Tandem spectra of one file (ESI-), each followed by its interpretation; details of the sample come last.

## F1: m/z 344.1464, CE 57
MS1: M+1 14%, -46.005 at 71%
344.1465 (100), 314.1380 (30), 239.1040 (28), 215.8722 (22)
The ion is C14H22N3O7-. Another ion of the same compound would help confirm this. Elutes at 2.2 min.

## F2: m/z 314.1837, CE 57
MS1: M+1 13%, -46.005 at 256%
268.1784 (100, C12H22N5O2- loss of CH2O2), 88.0393 (95, C3H6NO2-), 226.1567 (43, C11H20N3O2- loss of C2H4N2O2), 130.0870 (41, C6H12NO2-), 87.0553 (39, C3H7N2O-), 205.8936 (38), 84.0112 (38), 129.0412 (33)
Best ion formula, uncertain: C13H24N5O4-. Another ion of the same compound would help confirm this. Elutes at 2.1 min.

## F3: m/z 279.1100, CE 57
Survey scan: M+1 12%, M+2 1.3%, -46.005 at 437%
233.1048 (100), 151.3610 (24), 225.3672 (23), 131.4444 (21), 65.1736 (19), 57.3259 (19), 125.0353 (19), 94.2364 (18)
The ion is C12H15N4O4-. This scan alone may not settle the call. Some main peaks are unassigned, so the spectrum may be mixed. Elutes at 2.2 min.

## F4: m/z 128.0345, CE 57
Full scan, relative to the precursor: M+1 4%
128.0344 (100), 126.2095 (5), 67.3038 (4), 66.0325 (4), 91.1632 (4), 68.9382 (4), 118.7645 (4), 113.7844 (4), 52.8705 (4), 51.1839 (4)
The ion is C5H6NO3-. This scan alone may not settle the call. Elutes at 2.2 min.

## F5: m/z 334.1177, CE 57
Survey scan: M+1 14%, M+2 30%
298.1409 (100, C13H20N3O5- loss of HCl), 74.0238 (11, C2H4NO2-), 116.0708 (8, C5H10NO2-), 141.0661 (8, C6H9N2O2-), 82.0285 (7, C4H4NO-), 130.0862 (6, C6H12NO2-), 254.1501 (6, C12H20N3O3- loss of CHClO2), 298.1794 (5), 223.1081 (4)
Likely formula C13H21N3O5 ([M+Cl]-, ion C13H21ClN3O5-). Elutes at 2.2 min.
Chance of each structure for C13H21N3O5 [M+Cl]-: CC(C)CC(NC(=O)C1CCC(=O)N1)C(=O)NCC(=O)O (in silico) (0.14) | CCC(C)C(NC(=O)C1CCC(=O)N1)C(=O)NCC(=O)O (in silico) (0.05) | other (0.81)

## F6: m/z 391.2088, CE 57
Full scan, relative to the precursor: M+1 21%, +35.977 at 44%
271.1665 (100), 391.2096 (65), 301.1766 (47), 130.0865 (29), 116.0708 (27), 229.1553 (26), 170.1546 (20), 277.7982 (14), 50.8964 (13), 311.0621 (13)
Losses from the precursor: C6H10O5 to 229.1553. Tentative formulas, best first: C17H31N2O8- (score 0.37, explains 77%). Elutes at 2.2 min.

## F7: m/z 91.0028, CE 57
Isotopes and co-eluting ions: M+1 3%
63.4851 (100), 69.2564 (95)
Reads as inorganic or metal-containing ion. This scan alone may not settle the call. Elutes at 2.2 min.

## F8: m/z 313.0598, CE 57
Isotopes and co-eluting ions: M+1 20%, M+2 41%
277.0832 (100, C13H13N2O5- loss of HCl), 162.0552 (28, C9H8NO2-), 119.0494 (11, C8H7O-), 127.0504 (9, C5H7N2O2-), 276.9302 (8), 70.0287 (8, C3H4NO-), 98.0236 (8, C4H4NO2-), 233.0936 (7, C12H13N2O3- loss of CHClO2), 109.0263 (7), 247.0704 (7, C12H11N2O4- loss of CH3ClO), 120.0224 (6, C4H7ClNO-)
Likely formula C13H14N2O5 ([M+Cl]-, ion C13H14ClN2O5-). Likely class: Carboxylic acids and derivatives. Another ion of the same compound would help confirm this. Elutes at 2.2 min.

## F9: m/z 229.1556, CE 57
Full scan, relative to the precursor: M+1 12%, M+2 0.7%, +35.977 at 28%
229.1556 (100, C11H21N2O3- precursor), 116.0708 (21, C5H10NO2-), 185.1655 (18, C10H21N2O- loss of CO2), 69.0072 (1), 79.9342 (1)
Likely formula C11H22N2O3 ([M-H]-, ion C11H21N2O3-). Likely class: Carboxylic acids and derivatives. Elutes at 2.2 min.
Chance of each structure for C11H22N2O3 [M-H]-: Leucylvaline, CC(C)CC(N)C(=O)NC(C(=O)O)C(C)C (0.30) | H-Ile-Val-OH, CCC(C)C(N)C(=O)NC(C(=O)O)C(C)C (0.07) | 2-(2-aminohexanoylamino)-3-methylbutanoic acid, CCCCC(N)C(=O)NC(C(=O)O)C(C)C (0.04) | other (0.59)

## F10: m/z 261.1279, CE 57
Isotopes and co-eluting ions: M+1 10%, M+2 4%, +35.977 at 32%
261.1278 (100, C11H21N2O3S- precursor), 213.1242 (16, C10H17N2O3- loss of CH4S), 80.9644 (9, HO3S-), 155.1187 (8, C8H15N2O-), 169.1343 (7, C9H17N2O- loss of C2H4O2S), 148.0432 (7, C5H10NO2S-), 222.8423 (2)
Tentatively Leu-met, CSCCC(NC(=O)C(N)CC(C)C)C(=O)O or a related isomer (C11H22N2O3S, [M-H]-). Likely class: Carboxylic acids and derivatives. Elutes at 2.2 min.
Chance of each structure for C11H22N2O3S [M-H]-: H-Ile-Met-OH, CCC(C)C(N)C(=O)NC(CCSC)C(=O)O (0.18) | Leu-met, CSCCC(NC(=O)C(N)CC(C)C)C(=O)O (0.18) | other (0.64)

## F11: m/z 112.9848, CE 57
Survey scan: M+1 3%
68.9949 (100, CF3- loss of CO2), 112.9851 (5, C2F3O2- precursor)
[M-H]- of C2HF3O2, probably Trifluoroacetic acid, O=C(O)C(F)(F)F. This scan alone may not settle the call. Elutes at 2.2 min.
Chance of each structure for C2HF3O2 [M-H]-: Trifluoroacetic acid, O=C(O)C(F)(F)F (0.78) | other (0.22)

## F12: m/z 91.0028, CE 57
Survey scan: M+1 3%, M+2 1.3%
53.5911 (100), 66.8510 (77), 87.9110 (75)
Reads as inorganic or metal-containing ion. This scan alone may not settle the call. Elutes at 2.1 min.

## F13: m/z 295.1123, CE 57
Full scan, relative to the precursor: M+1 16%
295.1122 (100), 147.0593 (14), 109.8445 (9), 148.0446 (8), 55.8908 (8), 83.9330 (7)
Best ion formula, uncertain: C14H19N2O3S-. This scan alone may not settle the call. Elutes at 2.2 min.

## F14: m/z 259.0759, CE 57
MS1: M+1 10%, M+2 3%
259.0760 (100, C10H15N2O4S- precursor), 167.0820 (28, C8H11N2O2- loss of C2H4O2S), 215.0860 (16, C9H15N2O2S- loss of CO2), 82.0288 (14, C4H4NO-), 211.0722 (9, C9H11N2O4- loss of CH4S), 229.1185 (4), 185.1291 (3), 111.0552 (3, C5H7N2O-), 112.0400 (3, C5H6NO2-), 153.0668 (3, C7H9N2O2-), 158.1189 (2), 156.9446 (2)
Tentatively PyroGlu-Met, CSCCC(NC(=O)C1CCC(=O)N1)C(=O)O or a related isomer (C10H16N2O4S, [M-H]-). Likely class: Carboxylic acids and derivatives. Elutes at 2.1 min.
Chance of each structure for C10H16N2O4S [M-H]-: PyroGlu-Met, CSCCC(NC(=O)C1CCC(=O)N1)C(=O)O (0.70) | other (0.30)

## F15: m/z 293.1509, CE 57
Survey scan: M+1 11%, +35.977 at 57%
293.1509 (100, C15H21N2O4- precursor), 130.0867 (24, C6H12NO2-), 107.0494 (8, C7H7O-), 141.1026 (4, C7H13N2O-), 187.1072 (2, C8H15N2O3-), 189.2237 (2), 119.0496 (2, C8H7O-)
Tentatively H-Tyr-Leu-OH, CC(C)CC(NC(=O)C(N)Cc1ccc(O)cc1)C(=O)O or a related isomer (C15H22N2O4, [M-H]-). Likely class: Carboxylic acids and derivatives. Elutes at 2.2 min.
Chance of each structure for C15H22N2O4 [M-H]-: H-Tyr-Leu-OH, CC(C)CC(NC(=O)C(N)Cc1ccc(O)cc1)C(=O)O (0.54) | H-Tyr-Ile-OH, CCC(C)C(NC(=O)C(N)Cc1ccc(O)cc1)C(=O)O (0.34) | other (0.12)

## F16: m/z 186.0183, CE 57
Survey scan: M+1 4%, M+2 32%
150.0414 (100, C5H4N5O- loss of HCl), 133.0149 (45), 66.0088 (14)
[M+Cl]- of C5H5N5O, probably guanine, Nc1nc(O)c2[nH]cnc2n1. Elutes at 2.2 min.
Chance of each structure for C5H5N5O [M+Cl]-: guanine, Nc1nc(O)c2[nH]cnc2n1 (0.86) | other (0.14)

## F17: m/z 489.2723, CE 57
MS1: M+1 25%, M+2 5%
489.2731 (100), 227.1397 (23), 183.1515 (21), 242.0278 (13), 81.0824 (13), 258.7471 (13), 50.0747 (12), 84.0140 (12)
Best ion formula, uncertain: C25H37N4O6-. This scan alone may not settle the call. Elutes at 2.1 min.

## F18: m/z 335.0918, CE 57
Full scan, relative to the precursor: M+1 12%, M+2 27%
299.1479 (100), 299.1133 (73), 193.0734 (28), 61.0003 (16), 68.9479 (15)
Best ion formula, uncertain: C15H16ClN4O3-. Some main peaks are unassigned, so the spectrum may be mixed. Elutes at 2.2 min.

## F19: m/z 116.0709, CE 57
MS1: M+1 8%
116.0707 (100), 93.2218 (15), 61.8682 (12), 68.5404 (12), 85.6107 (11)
Best ion formula, uncertain: C5H10NO2-. This scan alone may not settle the call. Elutes at 2.1 min.

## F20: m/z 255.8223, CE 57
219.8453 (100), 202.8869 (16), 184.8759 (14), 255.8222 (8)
Reads as inorganic or metal-containing ion. Elutes at 2.2 min.

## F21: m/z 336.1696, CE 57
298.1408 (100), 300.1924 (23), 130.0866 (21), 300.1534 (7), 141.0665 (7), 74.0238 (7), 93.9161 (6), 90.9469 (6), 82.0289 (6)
Best ion formula, uncertain: C14H27ClN3O4-. Another ion of the same compound would help confirm this. Some main peaks are unassigned, so the spectrum may be mixed. The spectrum may be mixed. Elutes at 2.2 min.

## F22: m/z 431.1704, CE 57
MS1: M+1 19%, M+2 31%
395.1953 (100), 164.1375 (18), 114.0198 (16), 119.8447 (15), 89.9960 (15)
The ion is C18H28ClN4O6-. Another ion of the same compound would help confirm this. Elutes at 2.2 min.

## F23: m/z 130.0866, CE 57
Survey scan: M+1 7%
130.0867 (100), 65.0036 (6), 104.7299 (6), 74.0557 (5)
The ion is C6H12NO2-. May be an in-source fragment. Elutes at 2.2 min.

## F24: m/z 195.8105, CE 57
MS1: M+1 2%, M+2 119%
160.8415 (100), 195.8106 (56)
Reads as inorganic or metal-containing ion. Elutes at 2.2 min.

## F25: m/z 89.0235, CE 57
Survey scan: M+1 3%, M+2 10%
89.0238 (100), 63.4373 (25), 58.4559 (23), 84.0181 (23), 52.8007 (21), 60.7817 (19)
The ion is C3H5O3-. This scan alone may not settle the call. Some main peaks are unassigned, so the spectrum may be mixed. Elutes at 2.1 min.

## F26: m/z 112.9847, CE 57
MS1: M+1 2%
68.9948 (100, CF3- loss of CO2), 112.9847 (4, C2F3O2- precursor)
[M-H]- of C2HF3O2, probably Trifluoroacetic acid, O=C(O)C(F)(F)F. Likely class: Carboxylic acids and derivatives. This scan alone may not settle the call. Elutes at 2.1 min.
Chance of each structure for C2HF3O2 [M-H]-: Trifluoroacetic acid, O=C(O)C(F)(F)F (0.77) | other (0.23)

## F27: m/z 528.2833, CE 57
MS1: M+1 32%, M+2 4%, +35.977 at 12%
528.2827 (100, C27H38N5O6- precursor), 227.1405 (20), 183.1499 (8, C10H19N2O-), 430.7692 (7), 455.3366 (7), 113.0715 (7, C5H9N2O-), 117.0869 (6)
Tentatively CCC(C)C(NC(=O)C1CCCN1C(=O)C(Cc1ccccc1)NC(=O)C1CCCN1C(=O)CN)C(=O)O or a related isomer (C27H39N5O6, [M-H]-). This scan alone may not settle the call. Elutes at 2.2 min.
Chance of each structure for C27H39N5O6 [M-H]-: CC(C)CC(NC(=O)C1CCCN1C(=O)C(Cc1ccccc1)NC(=O)C1CCCN1C(=O)CN)C(=O)O (0.15) | CCC(C)C(NC(=O)C1CCCN1C(=O)C(Cc1ccccc1)NC(=O)C1CCCN1C(=O)CN)C(=O)O (0.08) | other (0.77)

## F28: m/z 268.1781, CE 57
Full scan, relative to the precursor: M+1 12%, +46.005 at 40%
226.1558 (100, C11H20N3O2- loss of CH2N2), 268.1779 (97, C12H22N5O2- precursor), 111.0192 (12, C4H3N2O2-), 135.0301 (11, C5H3N4O-), 251.1510 (10, C12H19N4O2- loss of NH3), 136.0341 (7), 226.1308 (5, C9H16N5O2- loss of C3H6), 209.1288 (5, C11H17N2O2- loss of CH5N3), 154.1227 (4, C9H16NO-), 58.0397 (4)
Likely formula C12H23N5O2 ([M-H]-, ion C12H22N5O2-). Likely class: Carboxylic acids and derivatives. Elutes at 2.1 min.
Chance of each structure for C12H23N5O2 [M-H]-: cyclo(L-Leu-Arg), CC(C)CC1NC(=O)C(CCCNC(=N)N)NC1=O (0.31) | CCC(C)C1NC(=O)C(CCCNC(=N)N)NC1=O (in silico) (0.04) | other (0.65)

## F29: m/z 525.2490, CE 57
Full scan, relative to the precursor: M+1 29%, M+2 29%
489.2705 (100, C25H37N4O6- loss of HCl), 269.2352 (33), 235.9536 (30), 190.9676 (28)
Likely formula C25H38N4O6 ([M+Cl]-, ion C25H38ClN4O6-). Another ion of the same compound would help confirm this. Elutes at 2.2 min.

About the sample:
MS platform: Thermo Q Exactive HF hybrid Orbitrap
Treatment: vehicle (DMSO)
Run type: medium control
Medium: Brain Heart Infusion
Dose: 20 µM
Material: bacterial growth medium
Sample: sample source: bacterial growth media
Title: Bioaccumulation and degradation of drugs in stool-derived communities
